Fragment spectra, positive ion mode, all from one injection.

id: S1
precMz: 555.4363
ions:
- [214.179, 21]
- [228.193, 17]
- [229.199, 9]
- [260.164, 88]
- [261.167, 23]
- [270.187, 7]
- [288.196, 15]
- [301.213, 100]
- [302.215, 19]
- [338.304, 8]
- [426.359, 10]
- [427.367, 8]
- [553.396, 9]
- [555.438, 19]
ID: Formula: undetermined. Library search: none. tR 670 s.

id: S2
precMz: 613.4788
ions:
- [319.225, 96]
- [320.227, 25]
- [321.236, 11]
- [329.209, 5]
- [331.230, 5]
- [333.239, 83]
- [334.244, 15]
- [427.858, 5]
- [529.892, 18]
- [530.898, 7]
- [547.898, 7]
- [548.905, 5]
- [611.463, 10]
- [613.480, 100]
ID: Best ion formula, uncertain: C39H65O5+. This scan alone may not settle the call. tR 685 s.
Assigned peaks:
  319.225 = C20H31O3+
  329.209 = C21H29O3+
  333.239 = C21H33O3+
  613.480 = C39H65O5+ (precursor)

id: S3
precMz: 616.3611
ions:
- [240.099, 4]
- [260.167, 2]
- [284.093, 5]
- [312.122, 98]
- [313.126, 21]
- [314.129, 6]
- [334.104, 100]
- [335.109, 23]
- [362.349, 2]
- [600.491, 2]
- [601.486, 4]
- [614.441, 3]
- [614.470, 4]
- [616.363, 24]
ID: Ranked ion formulas (unconfirmed): C31H55NO9P+ (85% of fragment height). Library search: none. tR 623 s.

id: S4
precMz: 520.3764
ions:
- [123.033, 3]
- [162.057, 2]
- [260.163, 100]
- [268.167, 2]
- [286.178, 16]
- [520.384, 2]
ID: Best ion formula, uncertain: C32H51NNaO3+. Another ion of the same compound would help confirm this. tR 684 s.

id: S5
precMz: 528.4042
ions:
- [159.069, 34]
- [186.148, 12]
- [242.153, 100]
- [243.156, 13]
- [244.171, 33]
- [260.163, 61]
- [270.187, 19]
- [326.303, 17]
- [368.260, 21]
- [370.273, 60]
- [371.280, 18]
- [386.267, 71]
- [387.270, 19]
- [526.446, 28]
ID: Formula: undetermined. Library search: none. tR 637 s.

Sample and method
Organism or sample type: Pseudomonas aeruginosa
Instrument: impact
Study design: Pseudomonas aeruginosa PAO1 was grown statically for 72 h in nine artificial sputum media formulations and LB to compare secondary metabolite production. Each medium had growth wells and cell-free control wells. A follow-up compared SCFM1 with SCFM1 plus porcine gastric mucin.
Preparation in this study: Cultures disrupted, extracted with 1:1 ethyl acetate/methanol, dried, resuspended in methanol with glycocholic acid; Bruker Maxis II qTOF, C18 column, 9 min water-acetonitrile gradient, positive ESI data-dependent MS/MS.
Time: 72 h
Strain: PAO1
Setting: static 24-well plate, 37 C
Medium: Soothill artificial sputum medium
Porcine gastric mucin % w/v: 0.5
Study: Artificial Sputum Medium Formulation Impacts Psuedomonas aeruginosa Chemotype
